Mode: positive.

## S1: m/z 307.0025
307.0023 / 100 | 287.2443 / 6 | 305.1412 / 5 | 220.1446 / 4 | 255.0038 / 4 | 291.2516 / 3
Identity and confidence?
The ion is C10H9ClN4NaO2S+. This ion alone may not settle the call. Retention time: 167 s.

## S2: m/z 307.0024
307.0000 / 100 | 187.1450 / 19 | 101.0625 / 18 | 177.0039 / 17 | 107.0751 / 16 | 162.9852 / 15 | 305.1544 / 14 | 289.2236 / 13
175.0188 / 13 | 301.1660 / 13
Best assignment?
The ion is C10H9ClN4NaO2S+. This ion alone may not settle the call. Retention time: 168 s.

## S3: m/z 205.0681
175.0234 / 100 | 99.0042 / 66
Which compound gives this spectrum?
Tentative composition C6H14NaO6+. This ion alone may not settle the call. Retention time: 175 s.

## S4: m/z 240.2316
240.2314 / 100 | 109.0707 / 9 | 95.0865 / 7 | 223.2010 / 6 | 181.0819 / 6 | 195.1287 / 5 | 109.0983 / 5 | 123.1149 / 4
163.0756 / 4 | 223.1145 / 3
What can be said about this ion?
Tentative composition C15H30NO+. Retention time: 187 s.

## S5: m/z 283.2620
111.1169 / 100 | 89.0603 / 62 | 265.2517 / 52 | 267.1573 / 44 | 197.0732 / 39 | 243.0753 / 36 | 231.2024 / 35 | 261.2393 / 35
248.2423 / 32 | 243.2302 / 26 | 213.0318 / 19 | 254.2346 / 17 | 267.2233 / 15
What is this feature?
Ion C18H35O2+, likely [M+H]+ of C18H34O2; structure open. Retention time: 201 s.

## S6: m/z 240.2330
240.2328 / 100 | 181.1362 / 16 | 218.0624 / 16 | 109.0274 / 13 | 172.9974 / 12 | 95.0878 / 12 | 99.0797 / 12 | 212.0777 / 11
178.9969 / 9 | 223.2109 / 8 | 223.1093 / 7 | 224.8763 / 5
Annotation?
Tentative composition C15H30NO+. This scan alone may not settle the call. Retention time: 203 s.

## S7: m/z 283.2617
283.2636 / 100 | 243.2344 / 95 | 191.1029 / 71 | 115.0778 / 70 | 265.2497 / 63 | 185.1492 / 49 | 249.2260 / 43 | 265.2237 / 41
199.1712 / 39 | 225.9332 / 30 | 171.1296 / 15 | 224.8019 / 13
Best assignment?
Tentative composition C18H35O2+. Retention time: 208 s.

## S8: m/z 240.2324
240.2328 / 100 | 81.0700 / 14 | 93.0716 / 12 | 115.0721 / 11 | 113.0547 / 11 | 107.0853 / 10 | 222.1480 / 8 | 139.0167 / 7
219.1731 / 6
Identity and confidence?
Tentative composition C15H30NO+. Retention time: 210 s.

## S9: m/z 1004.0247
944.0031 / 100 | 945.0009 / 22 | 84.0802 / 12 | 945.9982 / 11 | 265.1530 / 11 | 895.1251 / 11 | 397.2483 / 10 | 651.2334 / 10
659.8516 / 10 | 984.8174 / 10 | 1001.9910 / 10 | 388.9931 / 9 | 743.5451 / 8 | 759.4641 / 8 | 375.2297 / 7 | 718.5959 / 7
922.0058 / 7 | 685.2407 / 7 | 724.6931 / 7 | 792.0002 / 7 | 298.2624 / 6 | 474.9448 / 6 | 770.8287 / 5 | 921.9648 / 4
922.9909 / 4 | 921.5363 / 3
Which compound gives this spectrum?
Losses from the precursor: C2H4O2 to 944.0031. Small ions: 84.0802 C5H10N+. Retention time: 238 s.

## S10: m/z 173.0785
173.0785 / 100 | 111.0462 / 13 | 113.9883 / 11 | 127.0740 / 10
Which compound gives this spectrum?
Tentative composition C6H14NaO4+. Retention time: 241 s.

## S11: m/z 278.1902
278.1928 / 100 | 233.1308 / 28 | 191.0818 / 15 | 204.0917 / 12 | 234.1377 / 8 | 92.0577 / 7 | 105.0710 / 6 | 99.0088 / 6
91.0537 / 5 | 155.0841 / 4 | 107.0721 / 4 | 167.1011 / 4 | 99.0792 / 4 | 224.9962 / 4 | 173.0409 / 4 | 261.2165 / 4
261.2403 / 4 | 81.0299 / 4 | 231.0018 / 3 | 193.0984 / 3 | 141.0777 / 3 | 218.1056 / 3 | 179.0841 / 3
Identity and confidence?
Small ions: 105.0710 C8H9+. Retention time: 254 s.

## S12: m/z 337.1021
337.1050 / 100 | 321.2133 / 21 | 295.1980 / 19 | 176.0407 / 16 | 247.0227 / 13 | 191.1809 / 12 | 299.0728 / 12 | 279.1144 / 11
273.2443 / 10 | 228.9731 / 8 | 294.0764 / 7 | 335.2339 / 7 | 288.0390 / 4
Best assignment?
Tentative composition C18H18NaO5+. This ion alone may not settle the call. Retention time: 264 s.

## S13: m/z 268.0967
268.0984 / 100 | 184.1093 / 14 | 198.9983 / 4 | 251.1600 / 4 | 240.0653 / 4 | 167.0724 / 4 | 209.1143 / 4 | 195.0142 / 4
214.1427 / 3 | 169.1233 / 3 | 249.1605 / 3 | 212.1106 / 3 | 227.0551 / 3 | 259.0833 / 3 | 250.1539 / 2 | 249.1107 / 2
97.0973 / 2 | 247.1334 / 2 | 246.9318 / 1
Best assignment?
Tentative composition C16H14NO3+. This scan alone may not settle the call. Retention time: 279 s.

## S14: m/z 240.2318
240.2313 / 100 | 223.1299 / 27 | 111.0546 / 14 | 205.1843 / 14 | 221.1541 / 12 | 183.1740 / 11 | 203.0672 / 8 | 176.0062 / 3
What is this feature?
Tentative composition C15H30NO+. This scan alone may not settle the call. Retention time: 279 s.

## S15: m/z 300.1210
268.0974 / 100 C16H14NO3+ loss of CH4O | 257.2484 / 23 | 300.1251 / 22 C17H18NO4+ precursor | 286.1046 / 20 C16H16NO4+ loss of CH2 | 212.1076 / 13 C14H14NO+ loss of C3H4O3 | 275.0750 / 9 | 239.2368 / 9 | 239.1217 / 7
269.1030 / 7 | 184.1158 / 6 | 127.0760 / 6 C7H11O2+ | 243.2052 / 6 | 259.0846 / 6 | 237.2136 / 5 | 121.0993 / 5 | 239.0843 / 4
268.1855 / 4 | 287.7078 / 3 | 289.0591 / 3 | 268.0265 / 2 | 271.2519 / 2
Identity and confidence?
Ion C17H18NO4+, likely [M+H]+ of C17H17NO4; structure open. This scan alone may not settle the call. Retention time: 280 s.

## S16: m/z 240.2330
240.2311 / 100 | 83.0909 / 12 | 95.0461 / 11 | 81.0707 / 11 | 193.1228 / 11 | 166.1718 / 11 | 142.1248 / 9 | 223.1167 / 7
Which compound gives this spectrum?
Tentative composition C15H30NO+. This scan alone may not settle the call. Retention time: 280 s.

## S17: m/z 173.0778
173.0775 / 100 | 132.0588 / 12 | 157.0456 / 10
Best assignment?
Tentative composition C6H14NaO4+. This scan alone may not settle the call. Retention time: 284 s.

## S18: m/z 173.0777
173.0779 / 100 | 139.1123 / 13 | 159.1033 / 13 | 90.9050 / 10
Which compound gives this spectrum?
Tentative composition C6H14NaO4+. This scan alone may not settle the call. Retention time: 287 s.

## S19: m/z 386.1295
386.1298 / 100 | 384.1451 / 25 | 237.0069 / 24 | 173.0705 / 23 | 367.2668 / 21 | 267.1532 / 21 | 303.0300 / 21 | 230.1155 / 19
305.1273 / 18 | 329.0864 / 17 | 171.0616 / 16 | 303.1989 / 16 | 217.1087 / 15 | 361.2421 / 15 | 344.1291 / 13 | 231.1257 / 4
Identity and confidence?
Tentative composition C18H20N5O3S+. This scan alone may not settle the call. Retention time: 290 s.

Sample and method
MS platform: maXis
Preparation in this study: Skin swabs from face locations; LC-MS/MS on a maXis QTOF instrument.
Sample metadata: run type: pooled QC
Data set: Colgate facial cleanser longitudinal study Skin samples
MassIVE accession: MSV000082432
